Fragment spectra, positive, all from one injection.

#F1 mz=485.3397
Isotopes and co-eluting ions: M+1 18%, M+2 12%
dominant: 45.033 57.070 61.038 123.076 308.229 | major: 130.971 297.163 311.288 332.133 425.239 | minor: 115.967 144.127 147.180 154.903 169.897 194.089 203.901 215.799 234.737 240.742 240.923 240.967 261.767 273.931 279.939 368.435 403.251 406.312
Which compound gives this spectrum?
Small ions: 57.070 C4H9+, 45.033 C2H5O+. RT 1519 s. Energy setting: 20.

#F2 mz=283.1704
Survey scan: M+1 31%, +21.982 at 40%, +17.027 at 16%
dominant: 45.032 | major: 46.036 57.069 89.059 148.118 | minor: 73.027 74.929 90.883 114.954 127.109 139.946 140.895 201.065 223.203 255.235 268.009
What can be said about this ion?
C12H27O7+; most likely C12H26O7 as [M+H]+. No structure assigned. This scan alone may not settle the call. (p = 0.78). RT 1519 s. Energy setting: 20.
Fragment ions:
- 45.032: C2H5O+
- 57.069: C4H9+
- 73.027: C3H5O2+
- 89.059: C4H9O2+ loss of C8H18O5
Possible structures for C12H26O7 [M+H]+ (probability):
- Hexaethylene glycol, OCCOCCOCCOCCOCCOCCO, p=18%
- OCCOCC(CCO)(COCCO)COCCO, p=8%
- not listed, p=74%

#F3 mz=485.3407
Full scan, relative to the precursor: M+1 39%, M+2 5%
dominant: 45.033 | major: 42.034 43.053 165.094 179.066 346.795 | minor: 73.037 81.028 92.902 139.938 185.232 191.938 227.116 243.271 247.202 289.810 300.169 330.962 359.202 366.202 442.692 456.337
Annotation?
Small ions: 45.033 C2H5O+, 43.053 C3H7+, 42.034 C2H4N+. RT 1519 s. Energy setting: 20.

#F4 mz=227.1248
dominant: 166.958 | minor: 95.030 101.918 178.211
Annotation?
Best ion formula, uncertain: C12H19O4+. This scan alone may not settle the call. Some main peaks are unassigned, so the spectrum may be mixed. RT 1519 s. Energy setting: 20.

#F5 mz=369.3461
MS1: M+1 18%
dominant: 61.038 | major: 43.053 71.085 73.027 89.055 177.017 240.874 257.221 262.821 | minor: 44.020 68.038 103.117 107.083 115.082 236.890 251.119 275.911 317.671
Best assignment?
Small ions: 73.027 C3H5O2+, 71.085 C5H11+, 43.053 C3H7+. RT 1519 s. Energy setting: 20.

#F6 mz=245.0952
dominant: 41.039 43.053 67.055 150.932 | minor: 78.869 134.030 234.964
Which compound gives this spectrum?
Small ions: 67.055 C5H7+, 43.053 C3H7+, 41.039 C3H5+. Formula candidates: C18H13O+ (57% of fragment height). The spectrum may be mixed. RT 1519 s. Energy setting: 20.

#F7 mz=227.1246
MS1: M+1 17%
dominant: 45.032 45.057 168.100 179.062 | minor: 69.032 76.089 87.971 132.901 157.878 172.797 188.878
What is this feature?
Best ion formula, uncertain: C12H19O4+. This scan alone may not settle the call. Some main peaks are unassigned, so the spectrum may be mixed. RT 1520 s. Energy setting: 20.

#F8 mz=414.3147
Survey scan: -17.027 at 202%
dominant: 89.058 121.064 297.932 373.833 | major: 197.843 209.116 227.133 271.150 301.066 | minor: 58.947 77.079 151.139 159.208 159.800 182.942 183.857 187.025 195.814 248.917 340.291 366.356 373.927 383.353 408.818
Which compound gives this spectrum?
Best ion formula, uncertain: C23H44NO5+. This scan alone may not settle the call. Some main peaks are unassigned, so the spectrum may be mixed. RT 1520 s. Energy setting: 20.

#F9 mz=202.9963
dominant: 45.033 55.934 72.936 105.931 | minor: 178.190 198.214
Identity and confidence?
Reads as inorganic or metal-containing ion. (p = 0.80). RT 1520 s. Energy setting: 20.

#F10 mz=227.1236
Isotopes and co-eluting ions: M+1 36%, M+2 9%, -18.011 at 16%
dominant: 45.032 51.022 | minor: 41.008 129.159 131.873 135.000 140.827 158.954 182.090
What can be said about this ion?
Small ions: 45.032 C2H5O+. RT 1520 s. Energy setting: 20.

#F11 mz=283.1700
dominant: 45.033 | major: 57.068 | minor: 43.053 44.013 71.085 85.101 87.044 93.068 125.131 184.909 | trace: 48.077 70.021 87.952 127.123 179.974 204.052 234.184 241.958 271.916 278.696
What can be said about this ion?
C12H27O7+; most likely C12H26O7 as [M+H]+. No structure assigned. This scan alone may not settle the call. (p = 0.78) The spectrum may be mixed. RT 1521 s. Energy setting: 20.
Fragment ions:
- 43.053: C3H7+
- 45.033: C2H5O+
- 57.068: C4H9+
- 71.085: C5H11+
- 85.101: C6H13+ loss of C6H14O7
- 87.044: C4H7O2+ loss of C8H20O5
- 93.068: C7H9+ loss of C5H18O7
- 125.131: C9H17+ loss of C3H10O7
Possible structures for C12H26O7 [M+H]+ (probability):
- Hexaethylene glycol, OCCOCCOCCOCCOCCOCCO, p=18%
- OCCOCC(CCO)(COCCO)COCCO, p=8%
- not listed, p=74%

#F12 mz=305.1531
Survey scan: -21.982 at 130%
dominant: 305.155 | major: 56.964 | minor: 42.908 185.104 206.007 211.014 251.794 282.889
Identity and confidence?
Best ion formula, uncertain: C12H26NaO7+. Another ion of the same compound would help confirm this. Some main peaks are unassigned, so the spectrum may be mixed. RT 1521 s. Energy setting: 20.

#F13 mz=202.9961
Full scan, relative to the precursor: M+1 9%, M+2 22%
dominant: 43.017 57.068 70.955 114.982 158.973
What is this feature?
Reads as inorganic or metal-containing ion. This scan alone may not settle the call. (p = 0.78). RT 1521 s. Energy setting: 20.

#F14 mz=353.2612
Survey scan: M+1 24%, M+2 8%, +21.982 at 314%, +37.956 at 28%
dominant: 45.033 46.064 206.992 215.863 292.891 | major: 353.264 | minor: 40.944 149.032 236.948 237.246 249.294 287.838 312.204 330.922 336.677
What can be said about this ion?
Small ions: 46.064 C2H8N+, 45.033 C2H5O+. RT 1522 s. Energy setting: 20.

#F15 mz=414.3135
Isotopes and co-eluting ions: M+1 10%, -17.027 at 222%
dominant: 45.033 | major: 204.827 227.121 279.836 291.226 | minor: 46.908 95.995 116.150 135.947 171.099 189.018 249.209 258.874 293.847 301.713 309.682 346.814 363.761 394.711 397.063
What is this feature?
Best ion formula, uncertain: C23H44NO5+. This scan alone may not settle the call. Some main peaks are unassigned, so the spectrum may be mixed. RT 1522 s. Energy setting: 20.

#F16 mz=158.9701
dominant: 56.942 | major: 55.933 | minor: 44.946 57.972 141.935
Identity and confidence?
Reads as inorganic or metal-containing ion. (p = 0.65). RT 1522 s. Energy setting: 20.

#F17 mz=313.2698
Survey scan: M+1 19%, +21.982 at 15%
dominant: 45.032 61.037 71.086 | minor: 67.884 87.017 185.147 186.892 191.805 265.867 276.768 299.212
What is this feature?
Best ion formula, uncertain: C19H37O3+. This scan alone may not settle the call. RT 1522 s. Energy setting: 20.

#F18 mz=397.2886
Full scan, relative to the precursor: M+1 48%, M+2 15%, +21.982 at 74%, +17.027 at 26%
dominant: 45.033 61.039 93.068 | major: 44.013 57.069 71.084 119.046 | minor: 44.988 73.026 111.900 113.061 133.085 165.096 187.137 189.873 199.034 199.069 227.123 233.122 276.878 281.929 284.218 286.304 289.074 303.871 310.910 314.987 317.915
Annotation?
Small ions: 71.084 C5H11+, 57.069 C4H9+, 45.033 C2H5O+. RT 1522 s. Energy setting: 20.

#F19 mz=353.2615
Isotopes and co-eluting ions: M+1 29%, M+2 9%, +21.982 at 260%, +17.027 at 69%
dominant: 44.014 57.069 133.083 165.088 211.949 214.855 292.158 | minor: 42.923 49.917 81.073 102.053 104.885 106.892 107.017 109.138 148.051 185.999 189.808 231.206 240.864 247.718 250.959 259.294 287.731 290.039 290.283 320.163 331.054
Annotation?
Small ions: 102.053 C4H8NO2+, 57.069 C4H9+. RT 1523 s. Energy setting: 20.

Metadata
Organism: Homo sapiens
Mass spectrometer: Bruker TIMS tof MS
Preparation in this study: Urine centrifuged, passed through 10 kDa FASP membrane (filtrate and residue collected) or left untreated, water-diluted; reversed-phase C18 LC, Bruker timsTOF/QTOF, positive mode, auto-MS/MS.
This injection: extract: untreated raw urine; material: urine; sample source: Urine; factor: Metabolite peak Area; chromatography: Reversed phase; Bruker Intensity Solo 1.8 C18-2 (2.1 × 100 mm 1.8 μm 90 Å)
Data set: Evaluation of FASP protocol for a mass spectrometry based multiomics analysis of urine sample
